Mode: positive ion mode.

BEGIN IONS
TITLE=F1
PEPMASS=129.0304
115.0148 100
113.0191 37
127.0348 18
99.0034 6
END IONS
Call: Probably not a sample metabolite as such: magnesium adduct ion, MgC6H5N2+. A better scan would help confirm this. Confidence 0.92. It comes off at 12.8 min. CE 40.

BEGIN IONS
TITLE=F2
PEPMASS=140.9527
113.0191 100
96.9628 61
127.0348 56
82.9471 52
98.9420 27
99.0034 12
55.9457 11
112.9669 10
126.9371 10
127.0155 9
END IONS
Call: Likely inorganic or metal-containing ion. Confidence 0.80. It comes off at 12.8 min. CE 40.

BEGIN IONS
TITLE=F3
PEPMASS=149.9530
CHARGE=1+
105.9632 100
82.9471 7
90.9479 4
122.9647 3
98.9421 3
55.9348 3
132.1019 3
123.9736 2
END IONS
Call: Likely inorganic or metal-containing ion. Confidence 0.80. It comes off at 12.8 min. CE 40.

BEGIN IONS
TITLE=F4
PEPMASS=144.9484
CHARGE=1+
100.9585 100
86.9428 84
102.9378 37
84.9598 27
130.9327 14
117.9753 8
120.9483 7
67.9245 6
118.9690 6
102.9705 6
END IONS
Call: Likely inorganic or metal-containing ion. Confidence 0.80. It comes off at 12.8 min. CE 40.

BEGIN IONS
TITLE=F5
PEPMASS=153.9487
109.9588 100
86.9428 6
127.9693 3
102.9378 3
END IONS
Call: Likely inorganic or metal-containing ion. Confidence 0.80. It comes off at 12.8 min. CE 40.

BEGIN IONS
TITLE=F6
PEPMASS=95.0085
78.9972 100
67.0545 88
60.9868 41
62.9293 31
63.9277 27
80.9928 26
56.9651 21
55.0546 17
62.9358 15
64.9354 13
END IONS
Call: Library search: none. Formula: undetermined. It comes off at 12.9 min. CE 40.

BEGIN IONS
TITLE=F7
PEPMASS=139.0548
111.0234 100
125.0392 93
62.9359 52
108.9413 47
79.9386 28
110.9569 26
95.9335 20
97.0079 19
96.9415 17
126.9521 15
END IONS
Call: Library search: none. Formula: undetermined. Precursor loses C2H4 to 111.0234, C3H6 to 97.0079. It comes off at 12.9 min. CE 40.

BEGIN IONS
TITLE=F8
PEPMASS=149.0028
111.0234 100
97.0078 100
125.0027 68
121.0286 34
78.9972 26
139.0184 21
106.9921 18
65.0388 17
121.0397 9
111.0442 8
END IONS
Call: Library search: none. Formula: undetermined. Precursor loses C2H2O to 106.9921. It comes off at 12.9 min. CE 40.

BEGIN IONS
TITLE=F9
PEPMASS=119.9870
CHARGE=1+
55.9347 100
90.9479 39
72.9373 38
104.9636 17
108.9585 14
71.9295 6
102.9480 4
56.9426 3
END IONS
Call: Likely inorganic or metal-containing ion. Confidence 0.80. It comes off at 12.9 min. CE 40.

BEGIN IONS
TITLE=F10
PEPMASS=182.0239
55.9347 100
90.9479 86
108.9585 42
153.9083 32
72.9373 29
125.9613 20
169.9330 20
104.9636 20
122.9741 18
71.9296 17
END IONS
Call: Likely inorganic or metal-containing ion. Confidence 0.80. It comes off at 12.9 min. CE 40.

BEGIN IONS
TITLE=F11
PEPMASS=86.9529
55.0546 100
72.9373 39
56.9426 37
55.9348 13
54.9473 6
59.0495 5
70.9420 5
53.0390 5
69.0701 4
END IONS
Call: Likely inorganic or metal-containing ion. Confidence 0.80. The spectrum may be mixed. It comes off at 12.9 min. CE 40.

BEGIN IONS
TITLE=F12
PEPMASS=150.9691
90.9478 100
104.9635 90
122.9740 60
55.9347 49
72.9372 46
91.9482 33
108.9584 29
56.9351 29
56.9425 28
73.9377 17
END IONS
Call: Likely inorganic or metal-containing ion. Confidence 0.80. It comes off at 12.9 min. CE 40.

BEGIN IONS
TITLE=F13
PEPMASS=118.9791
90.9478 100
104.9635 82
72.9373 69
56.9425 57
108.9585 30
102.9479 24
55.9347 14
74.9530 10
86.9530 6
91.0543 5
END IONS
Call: Likely inorganic or metal-containing ion. Confidence 0.80. It comes off at 13.0 min. CE 40.

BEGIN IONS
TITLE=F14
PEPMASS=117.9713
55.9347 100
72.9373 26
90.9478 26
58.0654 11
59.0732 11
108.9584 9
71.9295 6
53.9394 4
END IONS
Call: Likely inorganic or metal-containing ion. Confidence 0.80. The spectrum may be mixed. It comes off at 13.0 min. CE 40.

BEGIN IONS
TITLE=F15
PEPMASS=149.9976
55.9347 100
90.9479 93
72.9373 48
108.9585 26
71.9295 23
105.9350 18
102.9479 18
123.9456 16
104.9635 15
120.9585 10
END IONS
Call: Likely inorganic or metal-containing ion. Confidence 0.80. It comes off at 13.0 min. CE 40.

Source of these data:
Organism: Mus musculus
Instrument: Thermo Q Exactive HF hybrid Orbitrap
Study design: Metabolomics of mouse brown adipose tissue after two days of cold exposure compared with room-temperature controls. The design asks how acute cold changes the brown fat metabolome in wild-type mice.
Genotype: wild type
Time: 2 days
Material: brown adipose tissue
Treatment: room temperature control 23 C
Method: positive mode, BEH C18
Data set: Paracrine stimulation of brown adipose tissue vascularization by adipocyte O-GlcNAc signaling
Accession: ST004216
